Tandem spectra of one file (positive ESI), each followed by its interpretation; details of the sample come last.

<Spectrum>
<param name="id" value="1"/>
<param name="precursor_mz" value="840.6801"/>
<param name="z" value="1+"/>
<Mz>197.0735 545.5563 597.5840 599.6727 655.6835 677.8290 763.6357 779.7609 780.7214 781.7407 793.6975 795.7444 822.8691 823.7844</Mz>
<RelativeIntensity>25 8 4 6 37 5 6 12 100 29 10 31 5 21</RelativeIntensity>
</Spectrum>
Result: Best ion formula, uncertain: C49H95NO7P+. A better scan would help confirm this. Some main peaks are unassigned, so the spectrum may be mixed. Retention 66.2 min.

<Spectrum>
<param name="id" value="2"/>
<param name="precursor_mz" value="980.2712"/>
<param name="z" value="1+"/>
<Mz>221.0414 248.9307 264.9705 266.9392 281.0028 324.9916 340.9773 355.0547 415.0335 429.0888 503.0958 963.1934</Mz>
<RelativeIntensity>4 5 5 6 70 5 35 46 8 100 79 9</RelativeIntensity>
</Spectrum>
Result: Likely siloxane background ion. A better scan would help confirm this. Retention 66.4 min.

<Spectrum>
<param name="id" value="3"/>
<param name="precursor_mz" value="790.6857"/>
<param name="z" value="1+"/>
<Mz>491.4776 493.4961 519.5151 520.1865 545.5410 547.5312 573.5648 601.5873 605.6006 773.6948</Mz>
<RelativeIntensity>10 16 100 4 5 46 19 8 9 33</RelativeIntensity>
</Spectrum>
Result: Ion formula C49H92NO6+; adduct and structure open. A better scan would help confirm this. Retention 66.6 min.

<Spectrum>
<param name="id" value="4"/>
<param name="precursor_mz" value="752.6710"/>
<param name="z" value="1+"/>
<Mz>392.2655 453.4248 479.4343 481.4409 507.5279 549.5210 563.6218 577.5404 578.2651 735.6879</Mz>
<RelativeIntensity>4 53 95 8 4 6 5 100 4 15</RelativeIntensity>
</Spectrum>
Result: Ion formula C46H90NO6+; adduct and structure open. A better scan would help confirm this. Retention 67.1 min.

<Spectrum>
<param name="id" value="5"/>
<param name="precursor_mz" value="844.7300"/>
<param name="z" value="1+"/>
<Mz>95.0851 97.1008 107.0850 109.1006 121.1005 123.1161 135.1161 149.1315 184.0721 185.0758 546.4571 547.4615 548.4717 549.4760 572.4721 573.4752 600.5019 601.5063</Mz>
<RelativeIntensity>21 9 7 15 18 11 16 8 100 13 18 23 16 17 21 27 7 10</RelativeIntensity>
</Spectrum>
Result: Small ions: 149.1315 C11H17+, 135.1161 C10H15+, 123.1161 C9H15+, 121.1005 C9H13+, 109.1006 C8H13+, 107.0850 C8H11+, 97.1008 C7H13+, 95.0851 C7H11+. Retention 67.1 min.

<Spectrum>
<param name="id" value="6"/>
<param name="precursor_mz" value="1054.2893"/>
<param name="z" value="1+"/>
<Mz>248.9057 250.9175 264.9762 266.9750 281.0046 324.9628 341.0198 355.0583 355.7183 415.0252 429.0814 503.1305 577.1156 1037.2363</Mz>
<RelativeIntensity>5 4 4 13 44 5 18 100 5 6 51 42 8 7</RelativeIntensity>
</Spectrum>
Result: Likely siloxane background ion. A better scan would help confirm this. Retention 67.4 min.

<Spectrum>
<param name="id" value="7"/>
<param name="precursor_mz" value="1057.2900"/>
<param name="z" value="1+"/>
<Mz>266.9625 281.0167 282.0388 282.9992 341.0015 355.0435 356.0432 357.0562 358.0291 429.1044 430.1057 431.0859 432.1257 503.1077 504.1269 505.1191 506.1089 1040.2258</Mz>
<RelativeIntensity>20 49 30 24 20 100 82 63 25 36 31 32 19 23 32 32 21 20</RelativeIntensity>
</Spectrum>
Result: Likely siloxane background ion. A better scan would help confirm this. Retention 67.5 min.

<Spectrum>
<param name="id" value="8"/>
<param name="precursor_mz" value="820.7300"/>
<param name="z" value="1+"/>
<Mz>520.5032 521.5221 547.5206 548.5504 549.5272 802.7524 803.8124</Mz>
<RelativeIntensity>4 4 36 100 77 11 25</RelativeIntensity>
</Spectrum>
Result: Best ion formula, uncertain: C51H98NO6+. A better scan would help confirm this. Retention 67.7 min.

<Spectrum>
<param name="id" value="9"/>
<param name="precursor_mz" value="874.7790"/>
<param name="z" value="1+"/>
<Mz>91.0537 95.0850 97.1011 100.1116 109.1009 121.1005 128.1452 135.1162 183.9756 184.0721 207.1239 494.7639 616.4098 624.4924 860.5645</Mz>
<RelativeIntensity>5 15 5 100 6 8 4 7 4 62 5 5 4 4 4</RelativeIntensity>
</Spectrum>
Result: Small ions: 135.1162 C10H15+, 121.1005 C9H13+, 109.1009 C8H13+, 100.1116 C6H14N+, 97.1011 C7H13+, 95.0850 C7H11+. Retention 67.9 min.

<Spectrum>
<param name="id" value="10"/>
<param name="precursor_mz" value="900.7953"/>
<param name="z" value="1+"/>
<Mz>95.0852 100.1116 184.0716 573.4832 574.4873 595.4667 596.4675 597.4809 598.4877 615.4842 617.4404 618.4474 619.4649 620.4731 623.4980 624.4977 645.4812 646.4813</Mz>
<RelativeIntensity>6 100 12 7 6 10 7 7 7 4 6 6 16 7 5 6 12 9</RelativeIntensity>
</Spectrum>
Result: Best ion formula, uncertain: C57H106NO6+. Retention 67.9 min.
Assigned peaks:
- 573.4832 C37H65O4+
- 184.0716 C9H12O4+•
- 95.0852 C7H11+

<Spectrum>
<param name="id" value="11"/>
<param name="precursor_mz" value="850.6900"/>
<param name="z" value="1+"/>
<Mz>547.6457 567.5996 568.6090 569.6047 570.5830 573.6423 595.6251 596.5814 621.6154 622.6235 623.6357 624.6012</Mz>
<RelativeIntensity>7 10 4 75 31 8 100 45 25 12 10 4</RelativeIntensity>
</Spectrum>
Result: Best ion formula, uncertain: C53H94NaO6+. What was isolated is the M+1 isotope of that ion. Retention 68.1 min.

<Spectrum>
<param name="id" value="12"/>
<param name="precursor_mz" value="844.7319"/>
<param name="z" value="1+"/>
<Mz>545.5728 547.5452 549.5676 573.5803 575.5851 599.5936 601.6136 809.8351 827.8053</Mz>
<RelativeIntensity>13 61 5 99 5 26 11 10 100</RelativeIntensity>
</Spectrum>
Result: Ion formula C53H98NO6+; adduct and structure open. A better scan would help confirm this. Retention 68.1 min.

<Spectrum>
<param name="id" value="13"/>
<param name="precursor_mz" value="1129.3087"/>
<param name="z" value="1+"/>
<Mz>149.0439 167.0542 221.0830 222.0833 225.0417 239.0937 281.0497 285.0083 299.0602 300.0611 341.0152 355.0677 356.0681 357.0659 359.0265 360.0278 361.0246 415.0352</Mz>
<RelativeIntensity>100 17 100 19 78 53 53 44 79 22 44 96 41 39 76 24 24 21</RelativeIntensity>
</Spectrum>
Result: Small ions: 149.0439 C5H9O5+. Retention 68.2 min.

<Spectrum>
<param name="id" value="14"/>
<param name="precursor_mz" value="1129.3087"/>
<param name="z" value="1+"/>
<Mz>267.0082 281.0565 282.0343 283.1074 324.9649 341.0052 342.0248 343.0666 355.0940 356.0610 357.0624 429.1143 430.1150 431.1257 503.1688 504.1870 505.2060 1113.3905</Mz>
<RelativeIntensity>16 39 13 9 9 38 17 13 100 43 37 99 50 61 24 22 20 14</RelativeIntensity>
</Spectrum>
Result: Likely siloxane background ion. A better scan would help confirm this. Retention 68.2 min.

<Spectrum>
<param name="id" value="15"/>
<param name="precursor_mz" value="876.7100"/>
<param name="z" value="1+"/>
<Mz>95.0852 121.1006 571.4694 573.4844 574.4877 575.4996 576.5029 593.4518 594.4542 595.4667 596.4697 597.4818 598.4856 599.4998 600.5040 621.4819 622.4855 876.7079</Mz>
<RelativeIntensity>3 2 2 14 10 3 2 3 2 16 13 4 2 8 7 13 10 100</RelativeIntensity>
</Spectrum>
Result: Best ion formula, uncertain: C55H96NaO6+. Retention 68.3 min.

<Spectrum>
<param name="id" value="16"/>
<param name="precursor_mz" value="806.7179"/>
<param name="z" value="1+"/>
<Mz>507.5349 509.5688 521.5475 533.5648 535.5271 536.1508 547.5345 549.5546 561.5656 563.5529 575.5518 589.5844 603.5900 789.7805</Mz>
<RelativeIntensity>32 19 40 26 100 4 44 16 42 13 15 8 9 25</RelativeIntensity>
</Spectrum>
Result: Ion formula C50H96NO6+; adduct and structure open. A better scan would help confirm this. Retention 68.3 min.

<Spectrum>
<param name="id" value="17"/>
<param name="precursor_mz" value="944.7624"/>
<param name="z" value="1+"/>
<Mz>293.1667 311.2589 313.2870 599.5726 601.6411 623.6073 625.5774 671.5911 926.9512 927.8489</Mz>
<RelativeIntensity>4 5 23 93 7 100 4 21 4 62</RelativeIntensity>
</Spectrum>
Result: Best ion formula, uncertain: C61H102NO6+. Retention 68.4 min.
Assigned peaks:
- 671.5911 C44H79O4+
- 623.6073 C44H79O+
- 599.5726 C41H75O2+
- 313.2870 C23H37+

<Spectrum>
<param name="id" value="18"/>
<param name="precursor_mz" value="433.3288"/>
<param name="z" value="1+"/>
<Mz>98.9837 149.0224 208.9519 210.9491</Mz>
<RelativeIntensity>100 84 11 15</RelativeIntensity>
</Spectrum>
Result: Best ion formula, uncertain: C27H45O4+. Some main peaks are unassigned, so the spectrum may be mixed. Retention 68.6 min.

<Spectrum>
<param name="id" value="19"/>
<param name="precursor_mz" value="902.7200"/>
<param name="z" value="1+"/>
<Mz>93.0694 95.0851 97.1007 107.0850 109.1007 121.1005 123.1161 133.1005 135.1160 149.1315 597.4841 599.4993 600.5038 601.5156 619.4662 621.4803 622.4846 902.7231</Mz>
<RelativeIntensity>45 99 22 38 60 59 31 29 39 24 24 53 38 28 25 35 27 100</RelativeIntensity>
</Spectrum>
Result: Best ion formula, uncertain: C58H96NO6+. A better scan would help confirm this. Retention 68.7 min.
Assigned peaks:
- 902.7231 C58H96NO6+ (precursor)
- 619.4662 C41H63O4+
- 601.5156 C39H69O4+
- 599.4993 C39H67O4+
- 597.4841 C39H65O4+
- 149.1315 C11H17+
- 135.1160 C10H15+
- 133.1005 C10H13+
- 123.1161 C9H15+
- 121.1005 C9H13+
- 109.1007 C8H13+
- 107.0850 C8H11+
- 97.1007 C7H13+
- 95.0851 C7H11+
- 93.0694 C7H9+

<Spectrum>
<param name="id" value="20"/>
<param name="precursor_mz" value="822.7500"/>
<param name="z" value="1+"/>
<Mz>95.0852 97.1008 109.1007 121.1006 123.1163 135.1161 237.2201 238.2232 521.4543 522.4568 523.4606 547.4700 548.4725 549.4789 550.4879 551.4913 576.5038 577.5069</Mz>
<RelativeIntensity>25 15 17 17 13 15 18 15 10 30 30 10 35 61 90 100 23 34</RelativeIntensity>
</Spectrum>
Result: Ion formula C51H100NO6+; adduct and structure open. A better scan would help confirm this. Retention 68.7 min.

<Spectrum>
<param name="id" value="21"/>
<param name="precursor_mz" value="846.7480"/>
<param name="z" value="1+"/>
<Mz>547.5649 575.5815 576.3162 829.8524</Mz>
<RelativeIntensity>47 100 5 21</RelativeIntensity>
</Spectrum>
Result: Ion formula C53H100NO6+; adduct and structure open. A better scan would help confirm this. Retention 68.8 min.

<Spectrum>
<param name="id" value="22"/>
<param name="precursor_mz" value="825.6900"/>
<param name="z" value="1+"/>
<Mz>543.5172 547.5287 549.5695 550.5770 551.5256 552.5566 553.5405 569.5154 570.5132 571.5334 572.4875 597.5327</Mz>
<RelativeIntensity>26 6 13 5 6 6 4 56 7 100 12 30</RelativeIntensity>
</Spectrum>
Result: Ion formula C51H94NaO6+; adduct and structure open. A better scan would help confirm this. Retention 68.8 min.

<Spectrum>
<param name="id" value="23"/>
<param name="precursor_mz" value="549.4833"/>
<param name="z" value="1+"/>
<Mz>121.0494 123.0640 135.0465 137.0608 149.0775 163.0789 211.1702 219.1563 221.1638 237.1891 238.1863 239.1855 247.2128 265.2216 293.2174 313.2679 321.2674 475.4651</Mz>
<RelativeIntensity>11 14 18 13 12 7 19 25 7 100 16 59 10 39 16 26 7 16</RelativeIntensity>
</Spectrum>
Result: Ion formula C35H65O4+; adduct and structure open. A better scan would help confirm this. Retention 68.8 min.

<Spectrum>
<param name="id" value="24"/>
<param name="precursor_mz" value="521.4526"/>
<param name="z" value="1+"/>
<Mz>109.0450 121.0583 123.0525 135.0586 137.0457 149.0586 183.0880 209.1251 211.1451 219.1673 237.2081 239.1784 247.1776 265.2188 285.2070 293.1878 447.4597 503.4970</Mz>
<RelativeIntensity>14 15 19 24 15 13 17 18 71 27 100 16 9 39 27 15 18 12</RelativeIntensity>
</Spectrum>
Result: Ion formula C33H61O4+; adduct and structure open. A better scan would help confirm this. Retention 68.9 min.

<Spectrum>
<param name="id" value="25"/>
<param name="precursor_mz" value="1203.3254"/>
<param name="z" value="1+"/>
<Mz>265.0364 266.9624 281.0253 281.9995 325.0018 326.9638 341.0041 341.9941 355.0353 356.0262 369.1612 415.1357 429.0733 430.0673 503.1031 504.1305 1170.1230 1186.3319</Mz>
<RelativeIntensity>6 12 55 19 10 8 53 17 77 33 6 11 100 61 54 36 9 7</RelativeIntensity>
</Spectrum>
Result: Likely siloxane background ion. A better scan would help confirm this. Retention 68.9 min.

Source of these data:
Sample origin: Mus musculus
Instrument: LTQ Orbitrap Velos
Sample: time: 2 days; treatment: mock infection (PBS); method: lipidomics LC-MS/MS positive mode, LTQ Orbitrap Velos; material: lung
Project: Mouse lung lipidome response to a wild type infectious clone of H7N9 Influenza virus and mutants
